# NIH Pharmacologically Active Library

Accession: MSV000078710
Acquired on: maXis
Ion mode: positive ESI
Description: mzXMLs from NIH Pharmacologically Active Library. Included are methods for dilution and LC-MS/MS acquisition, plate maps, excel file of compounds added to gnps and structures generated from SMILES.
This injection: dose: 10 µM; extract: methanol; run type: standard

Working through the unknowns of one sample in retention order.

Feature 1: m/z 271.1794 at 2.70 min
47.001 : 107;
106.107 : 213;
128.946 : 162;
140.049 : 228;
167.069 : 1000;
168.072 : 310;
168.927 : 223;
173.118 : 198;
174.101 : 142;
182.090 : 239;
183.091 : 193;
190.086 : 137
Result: Ion formula C17H23N2O+; adduct and structure open. Some main peaks are unassigned, so the spectrum may be mixed.

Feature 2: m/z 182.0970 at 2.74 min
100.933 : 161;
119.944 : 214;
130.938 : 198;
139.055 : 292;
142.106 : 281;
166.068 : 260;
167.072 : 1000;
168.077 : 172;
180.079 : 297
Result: Ion formula probably C13H12N+. This scan alone may not settle the call.

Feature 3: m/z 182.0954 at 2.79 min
69.048 : 75;
109.974 : 75;
115.051 : 97;
119.961 : 95;
127.974 : 97;
134.979 : 117;
139.048 : 112;
139.997 : 78;
140.039 : 105;
140.063 : 142;
140.900 : 88;
141.056 : 85;
142.987 : 100;
147.139 : 90;
157.826 : 88;
165.069 : 107 = C13H9+;
166.060 : 225;
167.073 : 1000;
168.059 : 78
Result: Ion formula probably C13H12N+. Estimated probability 0.79.

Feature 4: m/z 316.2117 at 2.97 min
80.011 : 125;
95.084 : 182 = C7H11+;
102.091 : 1000 = C5H12NO+;
103.096 : 189;
106.046 : 118;
115.015 : 123;
115.040 : 282 = C5H7O3+;
121.058 : 107;
123.077 : 102;
123.115 : 945 = C9H15+;
127.012 : 105;
128.106 : 177 = C7H14NO+;
129.113 : 116;
130.063 : 102;
130.934 : 107;
135.111 : 120;
154.009 : 105;
154.073 : 118;
181.053 : 102;
184.176 : 102;
189.079 : 136;
202.108 : 193 = C9H16NO4+;
205.879 : 130;
239.091 : 148;
251.911 : 114;
252.961 : 127;
260.061 : 193;
260.149 : 105 = C12H22NO5+
Result: Ion formula probably C16H30NO5+. This scan alone may not settle the call. Estimated probability 0.78.
Chance of each structure: COC(=O)CCC(=O)OCCN1C(C)(C)CC(O)CC1(C)C as [M+H]+, p=0.10 | CCC=CC[N+](C)(CCOC)CCOC(=O)CCC(=O)OC as [M]+, p=0.05 | COC(=O)CCC(=O)OCCN1C(C)(C)CCC(O)C1(C)C as [M+H]+, p=0.03 | other, p=0.82

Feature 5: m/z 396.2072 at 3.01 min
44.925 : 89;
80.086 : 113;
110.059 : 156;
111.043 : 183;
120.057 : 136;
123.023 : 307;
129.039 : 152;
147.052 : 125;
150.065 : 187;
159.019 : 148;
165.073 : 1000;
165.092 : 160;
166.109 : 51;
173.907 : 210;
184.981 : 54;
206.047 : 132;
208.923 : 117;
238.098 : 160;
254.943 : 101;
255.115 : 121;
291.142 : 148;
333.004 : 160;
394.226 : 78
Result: Ion formula C23H27FN3O2+; adduct and structure open.

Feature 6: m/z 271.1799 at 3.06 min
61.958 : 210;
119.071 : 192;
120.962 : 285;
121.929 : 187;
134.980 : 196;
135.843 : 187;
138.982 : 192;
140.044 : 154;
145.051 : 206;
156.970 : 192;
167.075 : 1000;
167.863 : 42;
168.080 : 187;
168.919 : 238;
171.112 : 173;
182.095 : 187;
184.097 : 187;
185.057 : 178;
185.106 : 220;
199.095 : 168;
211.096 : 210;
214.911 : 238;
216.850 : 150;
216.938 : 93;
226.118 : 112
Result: Ion formula probably C17H23N2O+. Some main peaks are unassigned, so the spectrum may be mixed.

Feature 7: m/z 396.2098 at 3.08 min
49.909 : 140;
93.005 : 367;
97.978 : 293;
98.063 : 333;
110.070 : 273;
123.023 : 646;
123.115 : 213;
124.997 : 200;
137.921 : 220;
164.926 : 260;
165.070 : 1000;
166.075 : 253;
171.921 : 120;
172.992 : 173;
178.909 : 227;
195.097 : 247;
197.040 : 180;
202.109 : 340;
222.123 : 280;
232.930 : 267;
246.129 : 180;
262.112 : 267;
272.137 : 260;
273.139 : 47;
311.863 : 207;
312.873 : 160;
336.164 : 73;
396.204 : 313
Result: Likely Spiperone, O=C(CCCN1CCC2(CC1)C(=O)NCN2c1ccccc1)c1ccc(F)cc1 (C23H26FN3O2, [M+H]+).

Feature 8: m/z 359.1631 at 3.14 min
55.013 : 196;
65.973 : 247;
78.983 : 201 = CH3O2S+;
97.064 : 1000 = C6H9O+ (piece *C(=O)C1CC1(C)C);
98.053 : 100;
107.050 : 251;
113.042 : 635 = C6H9S+;
114.050 : 201;
130.065 : 242 = C9H8N+;
131.068 : 146;
139.031 : 233 = C6H7N2S+;
156.084 : 256 = C8H14NS+;
157.175 : 82;
158.094 : 160 = C11H12N+;
172.080 : 151 = C8H14NOS+;
178.911 : 160;
182.064 : 196 = C9H12NOS+;
184.065 : 251 = C5H14NO4S+;
188.086 : 142;
194.902 : 224;
202.089 : 251 = C9H16NO2S+;
207.094 : 46 = C11H15N2S+;
219.113 : 178;
220.131 : 210 = C13H18NO2+;
245.155 : 160 = C13H25O2S+;
263.169 : 100 = C13H27O3S+;
280.061 : 201
Result: Likely Cilastatin, CC1(C)CC1C(=O)NC(=CCCCCSCC(N)C(=O)O)C(=O)O (C16H26N2O5S, [M+H]+). Estimated probability 0.75.
Chance of each structure for C16H26N2O5S [M+H]+: Cilastatin, CC1(C)CC1C(=O)NC(=CCCCCSCC(N)C(=O)O)C(=O)O, p=0.75 | C=C(C)C(C)C(=O)NC(=CCCCCSCC(N)C(=O)O)C(=O)O, p=0.05 | other, p=0.20

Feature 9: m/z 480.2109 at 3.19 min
88.991 : 251;
145.975 : 200;
148.109 : 703;
170.920 : 257;
177.013 : 211 = C4H5N2O6+;
191.103 : 206 = C7H15N2O4+;
226.082 : 217 = C9H12N3O4+;
236.063 : 234 = C10H10N3O4+;
241.111 : 240;
242.076 : 189 = C9H12N3O5+;
249.082 : 200;
254.079 : 292;
255.070 : 217;
267.084 : 274 = C13H15O6+;
270.100 : 286 = C18H12N3+;
280.877 : 320;
286.105 : 223;
287.025 : 223;
301.169 : 269 = C21H21N2+;
305.039 : 217;
315.092 : 1000;
316.087 : 257;
322.801 : 194;
336.175 : 292 = C25H22N+;
359.121 : 286 = C18H19N2O6+;
361.127 : 297;
447.775 : 194;
450.724 : 366
Result: Ion formula probably C26H30N3O6+. Likely class: Pyridines and derivatives. Estimated probability 0.90.

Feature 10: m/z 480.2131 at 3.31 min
91.049 : 192 = C2H7N2O2+;
105.070 : 197 = C8H9+;
148.113 : 500 = C10H14N+ (piece *CCN(C)Cc1ccccc1);
149.116 : 197;
156.091 : 231;
181.088 : 214;
197.062 : 214;
208.083 : 226;
209.040 : 218;
226.079 : 308 = C9H12N3O4+;
227.080 : 209 = C13H11N2O2+;
240.108 : 205;
254.080 : 188 = C15H12NO3+;
261.178 : 188;
268.089 : 235;
269.105 : 201 = C19H13N2+;
271.086 : 179 = C18H11N2O+;
271.746 : 205;
285.184 : 179 = C19H25O2+;
301.092 : 321;
315.096 : 1000 = C16H15N2O5+;
316.099 : 615;
317.072 : 184 = C15H13N2O6+;
317.101 : 188;
350.077 : 188 = C18H12N3O5+;
359.123 : 303;
389.230 : 201;
394.105 : 226 = C20H16N3O6+
Result: Likely Nicardipine, COC(=O)C1=C(C)NC(C)=C(C(=O)OCCN(C)Cc2ccccc2)C1c1cccc([N+](=O)[O-])c1 (C26H29N3O6, [M+H]+). Estimated probability 0.78.
Chance of each structure for C26H29N3O6 [M+H]+: Nicardipine, COC(=O)C1=C(C)NC(C)=C(C(=O)OCCN(C)Cc2ccccc2)C1c1cccc([N+](=O)[O-])c1, p=0.78 | other, p=0.22

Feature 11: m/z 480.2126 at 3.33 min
105.066 : 223 = C3H9N2O2+;
136.873 : 165;
148.113 : 188 = C10H14N+;
149.114 : 161;
150.014 : 169;
166.126 : 212;
186.030 : 185;
210.089 : 173 = C14H12NO+;
225.075 : 169 = C11H13O5+;
226.083 : 315;
227.089 : 200 = C11H15O5+;
236.069 : 181 = C15H10NO2+;
254.086 : 312;
269.106 : 304 = C19H13N2+;
276.095 : 161 = C13H14N3O4+;
298.094 : 388;
299.071 : 165;
299.106 : 173 = C21H15O2+;
315.094 : 1000 = C16H15N2O5+;
316.099 : 285;
319.060 : 200 = C19H11O5+;
345.118 : 185;
354.025 : 169;
359.119 : 362 = C18H19N2O6+;
360.108 : 204;
360.135 : 173 = C21H18N3O3+;
363.085 : 169 = C21H15O6+;
392.112 : 392 = C22H18NO6+
Result: Tentatively Nicardipine, COC(=O)C1=C(C)NC(C)=C(C(=O)OCCN(C)Cc2ccccc2)C1c1cccc([N+](=O)[O-])c1 (C26H29N3O6, [M+H]+). Estimated probability 0.57.
Chance of each structure for C26H29N3O6 [M+H]+: Nicardipine, COC(=O)C1=C(C)NC(C)=C(C(=O)OCCN(C)Cc2ccccc2)C1c1cccc([N+](=O)[O-])c1, p=0.64 | COC(=O)C1C(C)=NC(C)=C(C(=O)OCCN(C)Cc2ccccc2)C1c1cccc([N+](=O)[O-])c1, p=0.05 | COC(=O)C1C(C)=NC(C)=C(C(=O)OCCNCCc2ccccc2)C1c1cccc([N+](=O)[O-])c1, p=0.05 | other, p=0.26

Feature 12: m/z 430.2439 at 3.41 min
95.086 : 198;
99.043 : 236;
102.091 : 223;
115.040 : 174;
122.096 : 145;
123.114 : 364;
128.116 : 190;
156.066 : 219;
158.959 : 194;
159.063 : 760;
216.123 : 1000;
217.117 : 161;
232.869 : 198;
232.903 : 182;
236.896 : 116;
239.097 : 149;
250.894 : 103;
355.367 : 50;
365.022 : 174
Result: Ion formula C21H36NO8+; adduct and structure open. This scan alone may not settle the call. Some main peaks are unassigned, so the spectrum may be mixed.

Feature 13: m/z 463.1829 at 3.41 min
49.005 : 78;
98.085 : 76;
102.091 : 111 = C5H12NO+;
113.107 : 255 = C6H13N2+;
119.123 : 76;
141.139 : 123 = C8H17N2+;
185.922 : 81;
198.039 : 94 = C8H8NO5+;
199.040 : 97 = C12H7O3+;
208.851 : 79;
214.033 : 77 = C8H8NO6+;
223.048 : 84 = C13H7N2O2+;
225.059 : 153;
226.031 : 87 = C9H8NO6+;
228.050 : 98 = C9H10NO6+;
230.023 : 77;
235.123 : 83 = C16H15N2+;
262.998 : 81;
305.043 : 170;
306.048 : 123;
319.053 : 103;
321.069 : 81;
333.073 : 86 = C20H13O5+;
335.047 : 136;
346.072 : 107 = C20H12NO5+;
415.208 : 140;
416.209 : 91;
463.179 : 1000
Result: Ion formula probably C26H27N2O6+. Another ion of the same compound would help confirm this. Estimated probability 0.59.

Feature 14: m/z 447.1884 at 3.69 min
53.984 : 167;
93.047 : 175 = C2H9N2S+;
113.105 : 1000;
116.104 : 156;
132.079 : 160 = C9H10N+;
139.125 : 183;
141.138 : 307 = C8H17N2+;
142.143 : 440;
150.038 : 183;
180.074 : 160;
202.103 : 175;
204.234 : 167;
206.098 : 179 = C12H16NS+;
207.088 : 167;
211.057 : 226;
214.028 : 195;
224.055 : 198 = C11H14NS2+;
228.041 : 156;
238.064 : 191;
242.061 : 160;
243.289 : 191;
252.040 : 156;
253.053 : 160 = C13H9N4S+;
305.033 : 241;
319.052 : 381;
320.062 : 230;
322.139 : 183;
447.183 : 253 = C22H31N4O2S2+ precursor
Result: Ion formula C22H31N4O2S2+; adduct and structure open. Likely class: Benzothiazines. Estimated probability 1.00.

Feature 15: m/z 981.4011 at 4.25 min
91.055 : 59 = C7H7+;
148.111 : 1000;
149.115 : 126;
502.191 : 433;
503.196 : 173
Result: Likely Nicardipine, COC(=O)C1=C(C)NC(C)=C(C(=O)OCCN(C)Cc2ccccc2)C1c1cccc([N+](=O)[O-])c1 or a close isomer (C26H29N3O6, [2M+Na]+). Another ion of the same compound would help confirm this. Estimated probability 0.79.

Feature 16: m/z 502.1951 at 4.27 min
91.052 : 117;
105.070 : 156 = C8H9+;
135.109 : 96;
140.842 : 72;
145.085 : 87 = C7H13O3+;
148.110 : 1000;
149.108 : 279 = C9H13N2+;
149.114 : 147;
199.902 : 135;
204.061 : 108;
236.155 : 111;
263.089 : 153;
265.960 : 78;
279.142 : 78;
358.854 : 96;
411.842 : 156;
415.197 : 72;
433.271 : 102;
435.009 : 129;
445.147 : 99;
464.811 : 69
Result: Likely Nicardipine, COC(=O)C1=C(C)NC(C)=C(C(=O)OCCN(C)Cc2ccccc2)C1c1cccc([N+](=O)[O-])c1 (C26H29N3O6, [M+Na]+). Estimated probability 0.84.
Chance of each structure for C26H29N3O6 [M+Na]+: Nicardipine, COC(=O)C1=C(C)NC(C)=C(C(=O)OCCN(C)Cc2ccccc2)C1c1cccc([N+](=O)[O-])c1, p=0.84 | other, p=0.16

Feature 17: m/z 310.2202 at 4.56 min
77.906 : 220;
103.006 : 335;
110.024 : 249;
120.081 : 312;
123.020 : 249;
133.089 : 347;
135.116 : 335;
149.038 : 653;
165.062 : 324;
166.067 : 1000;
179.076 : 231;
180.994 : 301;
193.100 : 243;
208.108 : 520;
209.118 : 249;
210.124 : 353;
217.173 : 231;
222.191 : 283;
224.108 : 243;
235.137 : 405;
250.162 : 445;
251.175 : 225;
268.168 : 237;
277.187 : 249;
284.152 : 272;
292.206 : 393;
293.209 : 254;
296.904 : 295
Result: Ion formula C18H32NOS+; adduct and structure open. This scan alone may not settle the call. Some main peaks are unassigned, so the spectrum may be mixed.

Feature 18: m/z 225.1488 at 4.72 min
80.089 : 153;
93.038 : 163;
93.070 : 111 = C7H9+;
95.086 : 145 = C7H11+;
105.071 : 114 = C8H9+;
106.040 : 114;
106.078 : 137;
108.103 : 114;
109.064 : 117 = C7H9O+;
111.072 : 114;
119.089 : 119;
121.101 : 391 = C9H13+;
131.086 : 106 = C10H11+;
133.099 : 111 = C10H13+;
135.116 : 114 = C10H15+;
138.958 : 109;
139.007 : 119;
150.095 : 119;
159.077 : 145;
177.089 : 585 = C11H13O2+;
182.088 : 132;
185.109 : 109;
191.998 : 122;
195.102 : 793 = C11H15O3+;
196.101 : 207;
209.119 : 122 = C12H17O3+;
210.121 : 347;
225.146 : 1000 = C13H21O3+ precursor
Result: Ion formula probably C13H21O3+. Estimated probability 0.60.

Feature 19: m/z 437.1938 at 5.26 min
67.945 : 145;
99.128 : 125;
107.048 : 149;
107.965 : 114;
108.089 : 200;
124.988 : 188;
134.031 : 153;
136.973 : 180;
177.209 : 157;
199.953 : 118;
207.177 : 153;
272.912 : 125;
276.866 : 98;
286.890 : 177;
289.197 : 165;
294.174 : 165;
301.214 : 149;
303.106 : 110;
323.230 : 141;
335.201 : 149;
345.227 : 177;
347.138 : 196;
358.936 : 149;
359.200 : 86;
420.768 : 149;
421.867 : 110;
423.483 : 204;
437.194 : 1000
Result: Ion formula probably C24H30NaO6+. Another ion of the same compound would help confirm this. Some main peaks are unassigned, so the spectrum may be mixed.
